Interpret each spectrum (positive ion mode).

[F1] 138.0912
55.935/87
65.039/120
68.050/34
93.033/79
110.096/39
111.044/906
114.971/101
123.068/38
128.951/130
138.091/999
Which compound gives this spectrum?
Ion formula probably C8H12NO+. RT = 1.0 min

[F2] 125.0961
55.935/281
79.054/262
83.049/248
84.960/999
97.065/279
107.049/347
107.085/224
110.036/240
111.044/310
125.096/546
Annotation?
The ion is C8H13O+. RT = 1.9 min

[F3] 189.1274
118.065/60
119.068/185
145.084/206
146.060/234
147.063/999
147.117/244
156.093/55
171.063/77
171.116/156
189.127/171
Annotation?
The ion is C13H17O+. This scan alone may not settle the call. Much of the strong signal is not assigned to this ion. RT = 1.1 min

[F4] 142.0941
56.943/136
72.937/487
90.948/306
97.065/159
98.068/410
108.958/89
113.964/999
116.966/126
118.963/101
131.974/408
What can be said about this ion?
Ion formula probably C8H13O2+. What was isolated is the M+1 isotope of that ion. RT = 1.0 min

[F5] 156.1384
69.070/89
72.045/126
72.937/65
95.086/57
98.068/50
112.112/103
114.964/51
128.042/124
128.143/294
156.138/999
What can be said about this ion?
Ion formula probably C9H18NO+. (p = 0.75). RT = 1.8 min.
Fragment ions: m/z 69.070 C5H9+; m/z 72.045 C3H6NO+; m/z 95.086 C7H11+; m/z 112.112 C7H14N+; m/z 128.143 C8H18N+; m/z 156.138 precursor

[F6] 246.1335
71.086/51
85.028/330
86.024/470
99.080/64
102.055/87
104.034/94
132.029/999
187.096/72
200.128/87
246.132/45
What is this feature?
Likely formula C11H19NO5 ([M+H]+, ion C11H20NO5+). Likely class: Carboxylic acids and derivatives. (p = 0.86). RT = 1.7 min.
Candidates for C11H19NO5 [M+H]+, with the chance of each: CCCCCC(=O)CC(NCC(=O)O)C(=O)O (in silico): 0.12; other: 0.88
Fragment ions: m/z 71.086 C5H11+; m/z 85.028 C4H5O2+; m/z 86.024 C3H4NO2+; m/z 99.080 C6H11O+; m/z 102.055 C4H8NO2+; m/z 104.034 C3H6NO3+; m/z 132.029 C4H6NO4+; m/z 187.096 C9H15O4+; m/z 200.128 C10H18NO3+; m/z 246.132 precursor

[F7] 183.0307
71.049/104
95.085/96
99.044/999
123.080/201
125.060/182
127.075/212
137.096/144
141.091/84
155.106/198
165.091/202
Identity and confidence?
By mass alone: 71.049 C4H7O+. Formula: undetermined. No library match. RT = 1.6 min

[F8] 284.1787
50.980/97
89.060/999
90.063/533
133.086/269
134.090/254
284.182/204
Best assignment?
Tentatively Hexaethylene glycol, OCCOCCOCCOCCOCCOCCO (C12H26O7, [M+H]+). What was isolated is the M+1 isotope of that ion. (p = 0.58). RT = 1.5 min

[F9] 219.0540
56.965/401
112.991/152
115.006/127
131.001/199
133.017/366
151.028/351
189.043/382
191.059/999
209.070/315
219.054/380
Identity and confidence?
Reads as calcium adduct ion (CaC7H15O5+). (p = 0.96). RT = 0.6 min

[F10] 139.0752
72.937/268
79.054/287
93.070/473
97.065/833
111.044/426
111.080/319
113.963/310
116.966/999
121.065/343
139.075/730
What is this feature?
The ion is C8H11O2+. (p = 0.96). RT = 0.9 min.
Fragment ions: m/z 79.054 C6H7+; m/z 93.070 C7H9+; m/z 97.065 C6H9O+; m/z 111.044 C6H7O2+; m/z 111.080 C7H11O+; m/z 121.065 C8H9O+; m/z 139.075 precursor

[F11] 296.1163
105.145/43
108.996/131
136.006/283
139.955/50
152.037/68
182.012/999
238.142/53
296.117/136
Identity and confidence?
Likely formula C11H21NO6S ([M+H]+, ion C11H22NO6S+). Likely class: Carboxylic acids and derivatives. (p = 0.88). RT = 1.8 min.
Candidates for C11H21NO6S [M+H]+, with the chance of each: CCCCCC(=O)CC(NCCS(=O)(=O)O)C(=O)O (in silico): 0.19; other: 0.81
Fragment ions: m/z 108.996 C2H5O3S+; m/z 136.006 C3H6NO3S+; m/z 152.037 C4H10NO3S+; m/z 182.012 C4H8NO5S+; m/z 296.117 precursor

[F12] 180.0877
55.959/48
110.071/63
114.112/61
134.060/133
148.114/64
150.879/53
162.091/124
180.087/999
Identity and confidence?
The ion is C7H10N5O+. This scan alone may not settle the call. RT = 0.6 min

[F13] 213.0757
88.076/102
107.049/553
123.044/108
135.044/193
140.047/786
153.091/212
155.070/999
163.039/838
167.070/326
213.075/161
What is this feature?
[M+H]+ of C10H12O5, probably Danielone, COc1cc(C(=O)CO)cc(OC)c1O. Likely class: Organooxygen compounds. (p = 0.75). RT = 1.9 min.
Candidates for C10H12O5 [M+H]+, with the chance of each: Danielone, COc1cc(C(=O)CO)cc(OC)c1O: 0.75; other: 0.25
Fragment ions: m/z 107.049 C7H7O+; m/z 123.044 C7H7O2+; m/z 135.044 C8H7O2+ methylenedioxybenzyl or methoxybenzoyl; m/z 140.047 C7H8O3+•; m/z 155.070 C8H11O3+ from *c1cc(OC)c(O)c(OC)c1; m/z 163.039 C9H7O3+; m/z 167.070 C9H11O3+; m/z 213.075 precursor

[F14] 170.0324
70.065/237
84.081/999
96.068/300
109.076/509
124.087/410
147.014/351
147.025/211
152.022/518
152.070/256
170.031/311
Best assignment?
Ion formula probably C4H9KN3O2+. This ion alone may not settle the call. RT = 0.3 min

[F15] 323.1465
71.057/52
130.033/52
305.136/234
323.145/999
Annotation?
Ion formula probably C15H24NaO6+. (p = 0.83). RT = 1.9 min.
Fragment ions: m/z 305.136 C15H22NaO5+; m/z 323.145 precursor

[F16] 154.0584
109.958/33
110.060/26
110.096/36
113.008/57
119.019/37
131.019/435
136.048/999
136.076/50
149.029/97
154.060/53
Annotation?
Likely formula C4H9N3O2 ([M+Na]+, ion C4H9N3NaO2+). Likely class: Carboxylic acids and derivatives. (p = 0.89). RT = 0.4 min.
Candidates for C4H9N3O2 [M+Na]+, with the chance of each: Creatine, CN(CC(=O)O)C(=N)N: 0.37; 2-carbamimidamidopropanoic acid, CC(NC(=N)N)C(=O)O: 0.07; other: 0.56
Fragment ions: m/z 136.048 C4H7N3NaO+; m/z 154.060 precursor

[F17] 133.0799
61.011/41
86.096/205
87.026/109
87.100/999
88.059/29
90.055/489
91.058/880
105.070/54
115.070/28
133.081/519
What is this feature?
The ion is C4H10N3O2+. What was isolated is the M+1 isotope of that ion. RT = 0.4 min

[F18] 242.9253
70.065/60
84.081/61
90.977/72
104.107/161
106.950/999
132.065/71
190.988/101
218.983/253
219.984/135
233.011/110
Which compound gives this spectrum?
Reads as inorganic or metal-containing ion. (p = 0.80). RT = 0.3 min

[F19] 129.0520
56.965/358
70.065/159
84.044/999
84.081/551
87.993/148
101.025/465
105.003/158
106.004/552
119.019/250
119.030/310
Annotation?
By mass alone: 84.044 C4H6NO+. Often a marker: 84.044 (glutamate or glutamine fragment); isomers are possible. Formula: undetermined. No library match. RT = 0.4 min

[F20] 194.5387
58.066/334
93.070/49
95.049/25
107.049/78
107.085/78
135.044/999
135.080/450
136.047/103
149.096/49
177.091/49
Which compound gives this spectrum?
Formula: undetermined. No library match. RT = 1.8 min

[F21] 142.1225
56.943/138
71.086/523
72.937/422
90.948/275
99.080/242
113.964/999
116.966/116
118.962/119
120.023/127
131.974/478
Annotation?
Ion formula probably C8H16NO+. Possibly formed in the source. Much of the strong signal is not assigned to this ion. RT = 1.6 min

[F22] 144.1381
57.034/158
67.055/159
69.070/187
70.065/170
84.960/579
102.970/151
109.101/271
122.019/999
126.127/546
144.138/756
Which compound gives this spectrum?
Likely formula C8H17NO ([M+H]+, ion C8H18NO+). RT = 1.3 min

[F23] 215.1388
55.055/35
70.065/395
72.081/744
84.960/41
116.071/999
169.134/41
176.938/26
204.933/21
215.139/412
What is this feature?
Likely Valylproline, CC(C)C(N)C(=O)N1CCCC1C(=O)O or a close isomer (C10H18N2O3, [M+H]+). Likely class: Carboxylic acids and derivatives. (p = 0.76). RT = 0.5 min.
Candidates for C10H18N2O3 [M+H]+, with the chance of each: Valylproline, CC(C)C(N)C(=O)N1CCCC1C(=O)O: 0.76; other: 0.24
Fragment ions: m/z 70.065 C4H8N+; m/z 72.081 C4H10N+; m/z 116.071 C5H10NO2+; m/z 169.134 C9H17N2O+; m/z 215.139 precursor

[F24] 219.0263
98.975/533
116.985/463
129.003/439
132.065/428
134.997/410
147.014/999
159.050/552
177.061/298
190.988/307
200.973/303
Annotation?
Ion formula probably C9H8NaO5+. This ion alone may not settle the call. Much of the strong signal is not assigned to this ion. RT = 0.3 min

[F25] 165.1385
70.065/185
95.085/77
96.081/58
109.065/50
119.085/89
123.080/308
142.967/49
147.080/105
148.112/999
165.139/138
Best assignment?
Likely formula C10H16N2 ([M+H]+, ion C10H17N2+). (p = 0.72). RT = 1.1 min.
Fragment ions: m/z 70.065 C4H8N+; m/z 95.085 C7H11+; m/z 96.081 C6H10N+; m/z 119.085 C9H11+; m/z 148.112 C10H14N+; m/z 165.139 precursor

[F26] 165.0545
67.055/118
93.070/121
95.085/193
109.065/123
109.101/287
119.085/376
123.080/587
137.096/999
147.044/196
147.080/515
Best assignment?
Ion formula probably C9H9O3+. Much of the strong signal is not assigned to this ion. RT = 1.6 min

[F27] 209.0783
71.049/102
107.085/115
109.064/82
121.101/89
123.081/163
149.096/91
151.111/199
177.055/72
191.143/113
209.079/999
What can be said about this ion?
Ion formula probably C9H14NaO4+. This scan alone may not settle the call. (p = 0.76). RT = 1.0 min.
Fragment ions: m/z 71.049 C4H7O+; m/z 107.085 C8H11+; m/z 109.064 C7H9O+; m/z 123.081 C8H11O+; m/z 209.079 precursor

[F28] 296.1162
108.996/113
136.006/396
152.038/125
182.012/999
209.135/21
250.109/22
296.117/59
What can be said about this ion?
Likely formula C11H21NO6S ([M+H]+, ion C11H22NO6S+). (p = 0.89). RT = 1.5 min.
Candidates for C11H21NO6S [M+H]+, with the chance of each: CCCCCC(=O)CC(NCCS(=O)(=O)O)C(=O)O (in silico): 0.19; other: 0.81
Fragment ions: m/z 108.996 C2H5O3S+; m/z 136.006 C3H6NO3S+; m/z 152.038 C4H10NO3S+; m/z 182.012 C4H8NO5S+; m/z 296.117 precursor

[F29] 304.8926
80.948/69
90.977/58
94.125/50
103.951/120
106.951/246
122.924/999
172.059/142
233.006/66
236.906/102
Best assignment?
Reads as inorganic or metal-containing ion. (p = 0.80). RT = 0.3 min

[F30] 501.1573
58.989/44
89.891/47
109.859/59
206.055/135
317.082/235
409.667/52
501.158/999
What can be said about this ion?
Ion formula probably C20H30NaO13+. RT = 0.5 min

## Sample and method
Source given for the study: environmental samples
Mass spectrometer: Q Exactive
Study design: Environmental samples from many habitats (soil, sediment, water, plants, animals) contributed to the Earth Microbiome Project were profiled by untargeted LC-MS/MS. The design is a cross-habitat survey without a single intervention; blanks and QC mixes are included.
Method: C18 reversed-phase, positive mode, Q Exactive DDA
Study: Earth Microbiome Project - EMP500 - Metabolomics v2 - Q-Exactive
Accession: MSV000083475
